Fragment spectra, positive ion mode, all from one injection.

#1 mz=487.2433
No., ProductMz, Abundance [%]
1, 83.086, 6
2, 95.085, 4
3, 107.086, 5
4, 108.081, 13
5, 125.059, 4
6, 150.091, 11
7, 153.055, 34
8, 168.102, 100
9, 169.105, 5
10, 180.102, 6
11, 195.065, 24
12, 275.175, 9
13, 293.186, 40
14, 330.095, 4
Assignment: Candidate ion formulas, none certain: C26H35N2O7+ 0.65. Under C26H35N2O7+: assigned ions: 293.186 C16H25N2O3+, 275.175 C16H23N2O2+, 195.065 C10H11O4+, 180.102 C10H14NO2+, 168.102 C9H14NO2+, 153.055 C8H9O3+, 150.091 C9H12NO+, 125.059 C7H9O2+, 108.081 C7H10N+, 107.086 C8H11+, 95.085 C7H11+, 83.086 C6H11+. Observed at 4.0 min.

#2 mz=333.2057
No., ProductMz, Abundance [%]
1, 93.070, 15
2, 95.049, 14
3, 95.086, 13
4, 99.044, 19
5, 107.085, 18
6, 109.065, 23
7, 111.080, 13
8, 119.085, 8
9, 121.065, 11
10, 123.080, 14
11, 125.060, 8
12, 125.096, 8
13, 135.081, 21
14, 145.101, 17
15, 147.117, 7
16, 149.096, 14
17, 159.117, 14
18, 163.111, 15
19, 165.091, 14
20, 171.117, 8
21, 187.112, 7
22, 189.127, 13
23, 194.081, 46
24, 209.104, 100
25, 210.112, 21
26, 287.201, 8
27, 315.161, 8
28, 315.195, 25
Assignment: The ion is C20H29O4+. (p = 1.00). Observed at 3.8 min.
Peak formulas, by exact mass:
93.070: C7H9+
95.049: C6H7O+
95.086: C7H11+
99.044: C5H7O2+
107.085: C8H11+
109.065: C7H9O+
111.080: C7H11O+
119.085: C9H11+
121.065: C8H9O+
123.080: C8H11O+
125.060: C7H9O2+
125.096: C8H13O+
135.081: C9H11O+ (loss of C11H18O3)
145.101: C11H13+ (loss of C9H16O4)
147.117: C11H15+ (loss of C9H14O4)
149.096: C10H13O+ (loss of C10H16O3)
159.117: C12H15+ (loss of C8H14O4)
163.111: C11H15O+ (loss of C9H14O3)
165.091: C10H13O2+ (loss of C10H16O2)
171.117: C13H15+ (loss of C7H14O4)
187.112: C13H15O+ (loss of C7H14O3)
189.127: C13H17O+ (loss of C7H12O3)
287.201: C19H27O2+ (loss of CH2O2)
315.195: C20H27O3+ (loss of H2O)

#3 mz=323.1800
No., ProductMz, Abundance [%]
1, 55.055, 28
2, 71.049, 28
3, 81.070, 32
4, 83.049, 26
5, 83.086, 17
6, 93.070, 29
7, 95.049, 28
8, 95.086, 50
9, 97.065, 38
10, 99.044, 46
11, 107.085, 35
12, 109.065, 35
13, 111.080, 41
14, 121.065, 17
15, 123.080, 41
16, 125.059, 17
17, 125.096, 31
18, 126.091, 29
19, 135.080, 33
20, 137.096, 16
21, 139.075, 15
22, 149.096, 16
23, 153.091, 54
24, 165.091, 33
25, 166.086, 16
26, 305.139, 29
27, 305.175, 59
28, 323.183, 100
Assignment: Low-mass fragments fit 149.096 C10H13O+, 137.096 C9H13O+, 135.080 C9H11O+, 126.091 C7H12NO+, 125.096 C8H13O+, 123.080 C8H11O+, 121.065 C8H9O+, 111.080 C7H11O+, 109.065 C7H9O+, 107.085 C8H11+, 99.044 C5H7O2+, 97.065 C6H9O+, 95.086 C7H11+, 95.049 C6H7O+, 93.070 C7H9+, 83.086 C6H11+, 83.049 C5H7O+, 81.070 C6H9+, 71.049 C4H7O+, 55.055 C4H7+. Observed at 3.8 min.

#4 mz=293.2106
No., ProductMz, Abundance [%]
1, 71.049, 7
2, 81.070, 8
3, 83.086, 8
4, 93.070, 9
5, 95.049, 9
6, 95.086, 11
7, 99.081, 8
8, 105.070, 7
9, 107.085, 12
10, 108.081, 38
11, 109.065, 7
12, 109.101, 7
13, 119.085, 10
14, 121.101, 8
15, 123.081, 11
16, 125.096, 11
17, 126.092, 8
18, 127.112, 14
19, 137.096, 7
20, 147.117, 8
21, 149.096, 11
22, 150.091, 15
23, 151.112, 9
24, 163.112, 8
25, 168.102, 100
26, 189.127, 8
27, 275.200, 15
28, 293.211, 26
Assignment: The ion is C18H29O3+. Much of the strong signal is not assigned to this ion. Observed at 3.9 min.

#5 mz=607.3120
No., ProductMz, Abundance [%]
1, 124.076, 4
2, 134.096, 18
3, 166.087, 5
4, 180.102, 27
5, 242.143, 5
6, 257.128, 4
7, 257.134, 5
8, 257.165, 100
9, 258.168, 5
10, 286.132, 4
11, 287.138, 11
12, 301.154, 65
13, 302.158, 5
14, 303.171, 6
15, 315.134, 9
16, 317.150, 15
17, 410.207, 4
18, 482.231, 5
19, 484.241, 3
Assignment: Ion C33H43N4O7+, likely [M+H]+ of C33H42N4O7; structure open. This scan alone may not settle the call. (p = 0.82). Observed at 3.9 min.
Peak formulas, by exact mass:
124.076: C7H10NO+
134.096: C9H12N+
166.087: C9H12NO2+
180.102: C10H14NO2+
257.128: C15H17N2O2+
257.134: C8H21N2O7+
257.165: C16H21N2O+
287.138: C16H19N2O3+
301.154: C17H21N2O3+
303.171: C17H23N2O3+
315.134: C17H19N2O4+
317.150: C17H21N2O4+
410.207: C23H28N3O4+ (loss of C10H15NO3)
482.231: C31H32NO4+ (loss of C2H11N3O3)

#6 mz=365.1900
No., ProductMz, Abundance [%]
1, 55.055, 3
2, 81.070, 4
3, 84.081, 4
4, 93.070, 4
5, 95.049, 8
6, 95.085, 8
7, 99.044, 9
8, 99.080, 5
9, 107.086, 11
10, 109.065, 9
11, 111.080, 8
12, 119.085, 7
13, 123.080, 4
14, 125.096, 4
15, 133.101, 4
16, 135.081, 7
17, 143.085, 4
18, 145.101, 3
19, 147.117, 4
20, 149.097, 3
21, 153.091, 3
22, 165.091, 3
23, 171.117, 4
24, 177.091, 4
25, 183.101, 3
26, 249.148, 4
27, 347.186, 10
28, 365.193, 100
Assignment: Low-mass fragments fit 171.117 C13H15+, 147.117 C11H15+, 145.101 C11H13+, 143.085 C11H11+, 135.081 C9H11O+, 133.101 C10H13+, 125.096 C8H13O+, 123.080 C8H11O+, 119.085 C9H11+, 111.080 C7H11O+, 109.065 C7H9O+, 107.086 C8H11+, 99.080 C6H11O+, 99.044 C5H7O2+, 95.085 C7H11+, 95.049 C6H7O+, 93.070 C7H9+, 84.081 C5H10N+, 81.070 C6H9+, 55.055 C4H7+. Observed at 3.9 min.

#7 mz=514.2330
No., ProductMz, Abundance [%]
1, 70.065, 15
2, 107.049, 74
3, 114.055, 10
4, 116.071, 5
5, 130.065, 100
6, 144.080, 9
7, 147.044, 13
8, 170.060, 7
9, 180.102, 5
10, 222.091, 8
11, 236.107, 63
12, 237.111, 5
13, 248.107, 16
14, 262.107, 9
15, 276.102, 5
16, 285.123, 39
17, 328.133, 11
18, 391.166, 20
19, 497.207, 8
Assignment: Ion C30H32N3O5+, likely [M+H]+ of C30H31N3O5; structure open. (p = 0.71). Observed at 3.9 min.
Peak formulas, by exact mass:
70.065: C4H8N+
107.049: C7H7O+
114.055: C5H8NO2+
116.071: C5H10NO2+
130.065: C9H8N+
144.080: C10H10N+
147.044: C9H7O2+
170.060: C11H8NO+
180.102: C10H14NO2+
222.091: C15H12NO+
236.107: C16H14NO+
248.107: C17H14NO+
262.107: C14H16NO4+
276.102: C18H14NO2+
285.123: C16H17N2O3+
328.133: C22H18NO2+ (loss of C8H14N2O3)
391.166: C23H23N2O4+ (loss of C7H9NO)
497.207: C30H29N2O5+ (loss of NH3)

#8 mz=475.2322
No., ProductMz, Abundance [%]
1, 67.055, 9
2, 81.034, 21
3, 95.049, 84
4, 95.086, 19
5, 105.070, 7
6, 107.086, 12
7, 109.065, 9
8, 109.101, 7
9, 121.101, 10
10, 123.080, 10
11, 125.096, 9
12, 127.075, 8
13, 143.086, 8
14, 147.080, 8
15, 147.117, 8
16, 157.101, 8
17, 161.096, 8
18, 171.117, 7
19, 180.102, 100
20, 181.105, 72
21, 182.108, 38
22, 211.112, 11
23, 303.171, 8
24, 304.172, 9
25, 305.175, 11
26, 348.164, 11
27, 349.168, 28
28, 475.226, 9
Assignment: Best ion formula, uncertain: C26H35O8+. Observed at 3.8 min.

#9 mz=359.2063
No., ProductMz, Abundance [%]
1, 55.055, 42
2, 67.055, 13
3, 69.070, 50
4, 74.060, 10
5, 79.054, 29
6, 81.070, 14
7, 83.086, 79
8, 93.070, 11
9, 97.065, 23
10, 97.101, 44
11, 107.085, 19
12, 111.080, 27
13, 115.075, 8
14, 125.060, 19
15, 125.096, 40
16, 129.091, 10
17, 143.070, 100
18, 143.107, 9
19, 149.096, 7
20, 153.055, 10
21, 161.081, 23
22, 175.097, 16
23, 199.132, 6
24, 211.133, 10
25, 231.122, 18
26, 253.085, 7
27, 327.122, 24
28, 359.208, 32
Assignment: Ion C18H31O7+, likely [M+H]+ of C18H30O7; structure open. (p = 0.82). Observed at 3.9 min.
Ranked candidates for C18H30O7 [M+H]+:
9-[(8-carboxyoctanoyl)oxy]-9-oxononanoic acid, O=C(O)CCCCCCCC(=O)OC(=O)CCCCCCCC(=O)O, p=13%
not listed, p=87%
Peak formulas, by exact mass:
55.055: C4H7+
67.055: C5H7+
69.070: C5H9+
79.054: C6H7+
81.070: C6H9+
83.086: C6H11+
93.070: C7H9+
97.065: C6H9O+
97.101: C7H13+
107.085: C8H11+
111.080: C7H11O+
115.075: C6H11O2+
125.060: C7H9O2+
125.096: C8H13O+
129.091: C7H13O2+
143.070: C7H11O3+
143.107: C8H15O2+
149.096: C10H13O+
153.055: C8H9O3+
161.081: C7H13O4+ (loss of C11H18O3)
175.097: C8H15O4+ (loss of C10H16O3)
199.132: C11H19O3+ (loss of C7H12O4)
211.133: C12H19O3+ (loss of C6H12O4)
231.122: C11H19O5+ (loss of C7H12O2)
359.208: precursor

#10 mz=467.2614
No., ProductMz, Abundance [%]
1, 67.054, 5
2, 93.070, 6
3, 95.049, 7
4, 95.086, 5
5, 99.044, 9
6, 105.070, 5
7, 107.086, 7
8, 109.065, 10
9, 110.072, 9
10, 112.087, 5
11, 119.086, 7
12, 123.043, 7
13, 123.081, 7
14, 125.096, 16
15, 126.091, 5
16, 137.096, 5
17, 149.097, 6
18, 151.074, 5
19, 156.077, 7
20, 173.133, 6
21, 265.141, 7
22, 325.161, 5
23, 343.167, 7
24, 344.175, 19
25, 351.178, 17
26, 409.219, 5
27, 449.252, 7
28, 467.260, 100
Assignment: Best ion formula, uncertain: C23H40NaO8+. This scan alone may not settle the call. (p = 0.73). Observed at 4.0 min.
Peak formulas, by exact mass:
67.054: C5H7+
93.070: C7H9+
95.049: C6H7O+
95.086: C7H11+
99.044: C5H7O2+
105.070: C8H9+
107.086: C8H11+
109.065: C7H9O+
119.086: C9H11+
123.043: C5H8NaO2+
123.081: C8H11O+
125.096: C8H13O+
137.096: C9H13O+
149.097: C10H13O+
173.133: C13H17+
265.141: C13H22NaO4+
351.178: C17H28NaO6+ (loss of C6H12O2)
409.219: C20H34NaO7+ (loss of C3H6O)
449.252: C23H38NaO7+ (loss of H2O)
467.260: precursor

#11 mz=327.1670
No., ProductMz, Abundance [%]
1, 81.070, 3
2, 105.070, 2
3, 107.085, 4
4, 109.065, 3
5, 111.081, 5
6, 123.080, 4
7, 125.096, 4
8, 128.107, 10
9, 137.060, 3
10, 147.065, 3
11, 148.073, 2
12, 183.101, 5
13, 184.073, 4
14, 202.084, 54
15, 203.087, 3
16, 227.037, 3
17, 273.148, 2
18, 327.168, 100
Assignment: Low-mass fragments fit 147.065 C6H11O4+, 128.107 C7H14NO+, 125.096 C8H13O+, 123.080 C8H11O+, 111.081 C7H11O+, 109.065 C7H9O+, 107.085 C8H11+, 81.070 C6H9+. Observed at 3.9 min.

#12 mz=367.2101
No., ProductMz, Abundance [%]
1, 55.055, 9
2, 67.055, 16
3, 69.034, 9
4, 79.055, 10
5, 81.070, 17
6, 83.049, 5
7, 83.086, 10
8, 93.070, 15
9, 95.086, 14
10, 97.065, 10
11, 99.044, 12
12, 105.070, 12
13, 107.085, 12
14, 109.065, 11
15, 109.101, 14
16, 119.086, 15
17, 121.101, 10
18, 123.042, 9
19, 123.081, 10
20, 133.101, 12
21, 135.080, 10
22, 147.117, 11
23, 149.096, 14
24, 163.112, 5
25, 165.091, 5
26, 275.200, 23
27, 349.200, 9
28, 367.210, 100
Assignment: Best ion formula, uncertain: C20H31O6+. This scan alone may not settle the call. (p = 0.80). Observed at 4.0 min.
Peak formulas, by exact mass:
55.055: C4H7+
67.055: C5H7+
69.034: C4H5O+
79.055: C6H7+
81.070: C6H9+
83.049: C5H7O+
83.086: C6H11+
93.070: C7H9+
95.086: C7H11+
97.065: C6H9O+
99.044: C5H7O2+
105.070: C8H9+
107.085: C8H11+
109.065: C7H9O+
109.101: C8H13+
119.086: C9H11+
121.101: C9H13+
123.081: C8H11O+
133.101: C10H13+
135.080: C9H11O+
147.117: C11H15+
149.096: C10H13O+
163.112: C11H15O+
165.091: C10H13O2+
275.200: C18H27O2+ (loss of C2H4O4)
349.200: C20H29O5+ (loss of H2O)
367.210: precursor

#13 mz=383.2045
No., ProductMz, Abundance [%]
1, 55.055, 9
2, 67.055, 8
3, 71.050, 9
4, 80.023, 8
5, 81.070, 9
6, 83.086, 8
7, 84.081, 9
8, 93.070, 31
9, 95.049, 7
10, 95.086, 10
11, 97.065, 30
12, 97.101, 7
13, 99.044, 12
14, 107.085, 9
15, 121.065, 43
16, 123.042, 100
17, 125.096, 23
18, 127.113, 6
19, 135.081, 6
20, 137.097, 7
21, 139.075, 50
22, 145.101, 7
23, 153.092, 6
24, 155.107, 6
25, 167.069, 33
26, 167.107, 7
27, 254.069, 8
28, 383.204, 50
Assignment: Low-mass fragments fit 167.107 C10H15O2+, 155.107 C9H15O2+, 153.092 C9H13O2+, 145.101 C11H13+, 137.097 C9H13O+, 135.081 C9H11O+, 125.096 C8H13O+, 121.065 C8H9O+, 107.085 C8H11+, 99.044 C5H7O2+, 97.101 C7H13+, 97.065 C6H9O+, 95.086 C7H11+, 95.049 C6H7O+, 93.070 C7H9+, 84.081 C5H10N+, 83.086 C6H11+, 81.070 C6H9+, 71.050 C4H7O+, 67.055 C5H7+, 55.055 C4H7+. Observed at 3.8 min.

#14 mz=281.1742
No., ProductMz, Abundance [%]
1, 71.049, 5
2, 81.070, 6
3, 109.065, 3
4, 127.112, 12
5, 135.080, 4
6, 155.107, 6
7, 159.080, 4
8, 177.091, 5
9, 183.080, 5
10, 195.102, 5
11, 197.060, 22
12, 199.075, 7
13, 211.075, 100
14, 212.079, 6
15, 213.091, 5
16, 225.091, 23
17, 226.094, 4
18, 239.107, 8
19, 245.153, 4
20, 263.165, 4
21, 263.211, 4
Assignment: The ion is C16H25O4+. This scan alone may not settle the call. Much of the strong signal is not assigned to this ion. Observed at 4.0 min.

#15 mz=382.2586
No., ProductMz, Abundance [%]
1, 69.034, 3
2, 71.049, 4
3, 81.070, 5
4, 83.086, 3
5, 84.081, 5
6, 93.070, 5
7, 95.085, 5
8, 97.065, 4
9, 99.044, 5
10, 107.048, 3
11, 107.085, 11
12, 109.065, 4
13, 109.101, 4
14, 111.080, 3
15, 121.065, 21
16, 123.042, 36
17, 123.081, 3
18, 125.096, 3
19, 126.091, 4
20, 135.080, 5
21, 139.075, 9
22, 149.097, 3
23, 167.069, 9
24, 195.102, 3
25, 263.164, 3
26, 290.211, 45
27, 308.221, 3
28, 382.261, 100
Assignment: Low-mass fragments fit 149.097 C10H13O+, 135.080 C9H11O+, 126.091 C7H12NO+, 125.096 C8H13O+, 123.081 C8H11O+, 121.065 C8H9O+, 111.080 C7H11O+, 109.101 C8H13+, 109.065 C7H9O+, 107.085 C8H11+, 99.044 C5H7O2+, 97.065 C6H9O+, 95.085 C7H11+, 93.070 C7H9+, 84.081 C5H10N+, 83.086 C6H11+, 81.070 C6H9+, 71.049 C4H7O+, 69.034 C4H5O+. Observed at 3.8 min.

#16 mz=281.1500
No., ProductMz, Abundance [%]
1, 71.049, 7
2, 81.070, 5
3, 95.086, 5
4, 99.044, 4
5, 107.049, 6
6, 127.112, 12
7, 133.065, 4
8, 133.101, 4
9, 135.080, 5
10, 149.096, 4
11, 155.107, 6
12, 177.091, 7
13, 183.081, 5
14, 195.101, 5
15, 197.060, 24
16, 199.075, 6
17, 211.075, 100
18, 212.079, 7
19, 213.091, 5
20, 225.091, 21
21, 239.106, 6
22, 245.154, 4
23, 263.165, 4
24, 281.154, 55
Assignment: Candidate ion formulas, none certain: C14H21N2O4+ 0.39. Low-mass fragments fit 155.107 C9H15O2+, 135.080 C9H11O+, 127.112 C8H15O+, 107.049 C7H7O+, 81.070 C6H9+, 71.049 C4H7O+. Observed at 4.0 min.

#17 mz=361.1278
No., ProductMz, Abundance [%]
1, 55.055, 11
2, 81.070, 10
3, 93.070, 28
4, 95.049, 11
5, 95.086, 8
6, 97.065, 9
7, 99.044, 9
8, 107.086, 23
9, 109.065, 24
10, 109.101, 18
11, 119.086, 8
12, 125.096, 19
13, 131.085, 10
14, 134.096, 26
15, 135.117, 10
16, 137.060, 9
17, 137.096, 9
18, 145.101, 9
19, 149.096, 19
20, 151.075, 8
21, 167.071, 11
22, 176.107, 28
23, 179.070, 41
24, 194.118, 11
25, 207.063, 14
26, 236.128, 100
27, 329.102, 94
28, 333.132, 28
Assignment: The ion is C19H21O7+. This scan alone may not settle the call. (p = 0.97). Observed at 4.0 min.
Peak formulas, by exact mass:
55.055: C4H7+
81.070: C6H9+
93.070: C7H9+
95.049: C6H7O+
95.086: C7H11+
97.065: C6H9O+
99.044: C5H7O2+
107.086: C8H11+
109.065: C7H9O+
109.101: C8H13+
119.086: C9H11+
125.096: C8H13O+
131.085: C10H11+
135.117: C10H15+
137.060: C8H9O2+
137.096: C9H13O+
145.101: C11H13+
149.096: C10H13O+
151.075: C9H11O2+
167.071: C9H11O3+ (loss of C10H10O4)
179.070: C10H11O3+ (loss of C9H10O4)
329.102: C18H17O6+ (loss of CH4O)
333.132: C18H21O6+ (loss of CO)

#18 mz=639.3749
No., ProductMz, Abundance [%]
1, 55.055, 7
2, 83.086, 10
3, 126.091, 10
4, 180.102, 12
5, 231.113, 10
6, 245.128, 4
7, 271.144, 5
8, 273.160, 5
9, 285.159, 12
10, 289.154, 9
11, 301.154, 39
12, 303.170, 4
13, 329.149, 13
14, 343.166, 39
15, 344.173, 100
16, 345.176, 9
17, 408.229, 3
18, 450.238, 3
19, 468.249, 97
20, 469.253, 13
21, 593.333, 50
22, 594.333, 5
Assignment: Best ion formula, uncertain: C35H51N4O7+. (p = 0.77). Observed at 4.0 min.
Peak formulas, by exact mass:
55.055: C4H7+
83.086: C6H11+
126.091: C7H12NO+
180.102: C10H14NO2+
231.113: C13H15N2O2+
271.144: C16H19N2O2+
273.160: C16H21N2O2+
285.159: C17H21N2O2+
289.154: C16H21N2O3+
301.154: C17H21N2O3+
329.149: C18H21N2O4+
343.166: C19H23N2O4+
344.173: C19H24N2O4+•
468.249: C26H34N3O5+ (loss of C9H17NO2)
593.333: C33H45N4O6+ (loss of C2H6O)

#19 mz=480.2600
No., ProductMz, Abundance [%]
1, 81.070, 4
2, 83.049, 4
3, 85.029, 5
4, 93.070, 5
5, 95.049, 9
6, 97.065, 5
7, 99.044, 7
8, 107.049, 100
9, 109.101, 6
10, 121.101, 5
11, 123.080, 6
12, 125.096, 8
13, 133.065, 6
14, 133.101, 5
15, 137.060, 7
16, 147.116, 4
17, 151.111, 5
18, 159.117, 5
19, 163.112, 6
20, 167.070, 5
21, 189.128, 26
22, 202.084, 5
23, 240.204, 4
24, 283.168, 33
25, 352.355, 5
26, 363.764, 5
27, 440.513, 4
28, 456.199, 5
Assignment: Likely OCC1OC(OC(CCCCc2ccc(O)cc2)CCc2ccc(O)cc2)C(O)C(O)C1O or a close isomer (C25H34O8, [M+NH4]+). Likely class: Diarylheptanoids. (p = 0.74). Observed at 3.9 min.
Ranked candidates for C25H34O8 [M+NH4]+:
OCC1OC(OC(CCCCc2ccc(O)cc2)CCc2ccc(O)cc2)C(O)C(O)C1O, p=74%
OCC1OC(Oc2ccc(CCCCC(O)CCc3ccc(O)cc3)cc2)C(O)C(O)C1O, p=7%
not listed, p=19%
Peak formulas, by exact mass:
85.029: C4H5O2+
93.070: C7H9+
95.049: C6H7O+
97.065: C6H9O+
99.044: C5H7O2+
107.049: C7H7O+
109.101: C8H13+
121.101: C9H13+
123.080: C8H11O+
125.096: C8H13O+
133.065: C9H9O+
133.101: C10H13+
137.060: C8H9O2+
147.116: C11H15+
151.111: C10H15O+
159.117: C12H15+
163.112: C11H15O+
167.070: C9H11O3+
189.128: C13H17O+

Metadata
Species: Homo sapiens
Acquired on: Q Exactive
Sample: material: stool; extract: ethanol-water (9:1); time: visit 1; method: C18 reverse phase, positive mode, Q Exactive; treatment: sleep restriction/sleep loss
Project: ONR Primary - Stool
Repository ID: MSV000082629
